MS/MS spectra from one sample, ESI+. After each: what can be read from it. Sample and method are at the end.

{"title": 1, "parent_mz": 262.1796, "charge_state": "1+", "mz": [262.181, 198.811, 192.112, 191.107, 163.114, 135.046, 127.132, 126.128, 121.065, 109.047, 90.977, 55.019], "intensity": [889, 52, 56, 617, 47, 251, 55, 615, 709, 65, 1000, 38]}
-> C16H24NO2+; most likely C16H23NO2 as [M+H]+. No structure assigned. Class: Organooxygen compounds. tR 0.6 min.
Ranked candidates for C16H23NO2 [M+H]+: 1-(4-methoxyphenyl)-2-pyrrolidin-1-ylpentan-1-one, CCCC(C(=O)c1ccc(OC)cc1)N1CCCC1 (25%); CCCC(C(=O)c1cccc(OC)c1)N1CCCC1 (in silico) (3%); something else (72%)
Annotated peaks: 121.065: C8H9O+ (loss of C8H15NO); 126.128: C8H16N+ (loss of C8H8O2); 135.046: C8H7O2+ (loss of C8H17N); 163.114: C11H15O+ (loss of C5H9NO); 191.107: C12H15O2+ (loss of C4H9N); 262.181: precursor

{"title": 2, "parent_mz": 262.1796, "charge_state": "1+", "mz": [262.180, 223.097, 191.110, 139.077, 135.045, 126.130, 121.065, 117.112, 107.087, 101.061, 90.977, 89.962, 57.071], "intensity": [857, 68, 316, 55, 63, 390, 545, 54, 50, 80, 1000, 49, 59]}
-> C16H24NO2+; most likely C16H23NO2 as [M+H]+. No structure assigned. tR 1.0 min.

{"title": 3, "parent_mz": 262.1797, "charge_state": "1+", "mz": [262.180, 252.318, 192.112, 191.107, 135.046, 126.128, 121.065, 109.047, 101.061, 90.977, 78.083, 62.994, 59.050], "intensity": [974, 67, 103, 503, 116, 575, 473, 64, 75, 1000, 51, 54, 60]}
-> C16H24NO2+; most likely C16H23NO2 as [M+H]+. No structure assigned. Class: Organooxygen compounds. tR 1.5 min.
Ranked candidates for C16H23NO2 [M+H]+: 1-(4-methoxyphenyl)-2-pyrrolidin-1-ylpentan-1-one, CCCC(C(=O)c1ccc(OC)cc1)N1CCCC1 (25%); CCCC(C(=O)c1cccc(OC)c1)N1CCCC1 (in silico) (3%); something else (72%)
Annotated peaks: 59.050: C3H7O+; 101.061: C5H9O2+ (loss of C11H15N); 121.065: C8H9O+ (loss of C8H15NO); 126.128: C8H16N+ (loss of C8H8O2); 135.046: C8H7O2+ (loss of C8H17N); 191.107: C12H15O2+ (loss of C4H9N); 262.180: precursor

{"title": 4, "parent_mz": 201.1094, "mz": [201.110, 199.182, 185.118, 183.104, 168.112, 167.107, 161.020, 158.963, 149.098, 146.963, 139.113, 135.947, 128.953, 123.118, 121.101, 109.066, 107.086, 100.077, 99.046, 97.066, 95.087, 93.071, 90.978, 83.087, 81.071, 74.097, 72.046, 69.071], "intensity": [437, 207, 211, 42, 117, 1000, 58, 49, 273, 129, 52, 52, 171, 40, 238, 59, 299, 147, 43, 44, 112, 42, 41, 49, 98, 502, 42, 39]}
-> Tentative composition C8H18NaO4+. This ion alone may not settle the call. Some main peaks are unassigned, so the spectrum may be mixed. tR 2.5 min.

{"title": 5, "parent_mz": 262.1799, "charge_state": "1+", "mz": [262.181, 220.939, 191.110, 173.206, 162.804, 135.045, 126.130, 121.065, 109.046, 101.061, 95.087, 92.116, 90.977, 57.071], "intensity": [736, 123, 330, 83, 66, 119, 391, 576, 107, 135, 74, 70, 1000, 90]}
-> By mass alone: 126.130 C8H16N+, 95.087 C7H11+, 57.071 C4H9+. tR 2.6 min.

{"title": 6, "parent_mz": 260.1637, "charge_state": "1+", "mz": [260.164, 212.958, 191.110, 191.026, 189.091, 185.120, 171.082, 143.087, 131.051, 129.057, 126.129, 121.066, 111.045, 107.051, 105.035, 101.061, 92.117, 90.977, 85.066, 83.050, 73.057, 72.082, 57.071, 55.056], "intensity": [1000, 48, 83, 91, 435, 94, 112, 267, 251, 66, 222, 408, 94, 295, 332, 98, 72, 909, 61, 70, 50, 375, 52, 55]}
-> By mass alone: 126.129 C8H16N+, 107.051 C7H7O+, 101.061 C5H9O2+, 83.050 C5H7O+, 72.082 C4H10N+, 57.071 C4H9+, 55.056 C4H7+. tR 2.9 min.

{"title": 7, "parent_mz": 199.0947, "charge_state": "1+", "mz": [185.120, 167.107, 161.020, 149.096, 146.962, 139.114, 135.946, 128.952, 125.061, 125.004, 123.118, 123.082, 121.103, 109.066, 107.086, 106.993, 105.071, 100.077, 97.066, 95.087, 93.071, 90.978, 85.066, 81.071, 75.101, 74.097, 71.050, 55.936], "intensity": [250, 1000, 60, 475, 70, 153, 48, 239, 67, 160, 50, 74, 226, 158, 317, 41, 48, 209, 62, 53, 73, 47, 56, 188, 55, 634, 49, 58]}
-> By mass alone: 85.066 C5H9O+. tR 3.0 min.

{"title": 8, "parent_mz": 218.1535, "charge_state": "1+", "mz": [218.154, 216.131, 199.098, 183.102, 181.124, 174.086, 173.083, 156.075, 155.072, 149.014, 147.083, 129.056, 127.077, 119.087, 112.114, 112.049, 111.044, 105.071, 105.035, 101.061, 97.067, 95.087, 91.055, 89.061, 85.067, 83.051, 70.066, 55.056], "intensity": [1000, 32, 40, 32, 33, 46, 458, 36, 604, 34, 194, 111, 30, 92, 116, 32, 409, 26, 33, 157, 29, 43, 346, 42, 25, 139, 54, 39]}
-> By mass alone: 119.087 C9H11+, 112.114 C7H14N+, 95.087 C7H11+, 91.055 C7H7+, 83.051 C5H7O+, 70.066 C4H8N+, 55.056 C4H7+. tR 3.2 min.

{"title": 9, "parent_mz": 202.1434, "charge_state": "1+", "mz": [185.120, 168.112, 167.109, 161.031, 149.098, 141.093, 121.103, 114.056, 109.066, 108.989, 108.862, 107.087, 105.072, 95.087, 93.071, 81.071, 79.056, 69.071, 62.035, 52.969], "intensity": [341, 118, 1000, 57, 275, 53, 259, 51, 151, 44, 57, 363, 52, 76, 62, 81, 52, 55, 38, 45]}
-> C10H20NO3+; most likely C10H16O3 as [M+NH4]+. No structure assigned. tR 4.3 min.

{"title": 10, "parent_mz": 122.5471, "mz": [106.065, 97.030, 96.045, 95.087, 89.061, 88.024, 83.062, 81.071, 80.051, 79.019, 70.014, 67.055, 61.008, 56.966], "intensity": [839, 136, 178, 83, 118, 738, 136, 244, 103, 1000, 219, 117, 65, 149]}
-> Unassigned. tR 5.0 min.

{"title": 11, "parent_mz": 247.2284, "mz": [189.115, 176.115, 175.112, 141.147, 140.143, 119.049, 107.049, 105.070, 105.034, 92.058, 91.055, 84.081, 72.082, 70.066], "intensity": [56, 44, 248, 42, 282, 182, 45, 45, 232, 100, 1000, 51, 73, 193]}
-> Unassigned. tR 5.7 min.

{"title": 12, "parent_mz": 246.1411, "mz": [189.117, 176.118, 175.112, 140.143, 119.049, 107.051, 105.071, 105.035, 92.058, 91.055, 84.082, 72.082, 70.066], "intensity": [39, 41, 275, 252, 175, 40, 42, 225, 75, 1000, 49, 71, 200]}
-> By mass alone: 72.082 C4H10N+. tR 5.7 min.

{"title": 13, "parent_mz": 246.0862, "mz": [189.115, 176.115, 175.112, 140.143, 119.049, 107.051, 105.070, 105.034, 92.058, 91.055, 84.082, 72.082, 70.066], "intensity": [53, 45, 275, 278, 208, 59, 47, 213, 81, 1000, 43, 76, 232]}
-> By mass alone: 91.055 C7H7+, 72.082 C4H10N+, 70.066 C4H8N+. Formula candidates: C12H12N3O3+ (score 0.29, explains 70%). tR 5.7 min.

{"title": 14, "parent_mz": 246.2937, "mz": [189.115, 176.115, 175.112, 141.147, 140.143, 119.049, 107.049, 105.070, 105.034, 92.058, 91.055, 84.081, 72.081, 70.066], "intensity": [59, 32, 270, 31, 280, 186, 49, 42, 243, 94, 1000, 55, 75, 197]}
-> Not annotated. tR 5.7 min.

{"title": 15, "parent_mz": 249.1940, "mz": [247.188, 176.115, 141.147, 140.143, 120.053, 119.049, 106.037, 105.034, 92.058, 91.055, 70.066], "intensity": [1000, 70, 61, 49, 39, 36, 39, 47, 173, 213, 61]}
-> By mass alone: 70.066 C4H8N+. tR 5.7 min.

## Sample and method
Organism listed for the study: Law enforcement seizures, Powder
Extract: methanol
Material: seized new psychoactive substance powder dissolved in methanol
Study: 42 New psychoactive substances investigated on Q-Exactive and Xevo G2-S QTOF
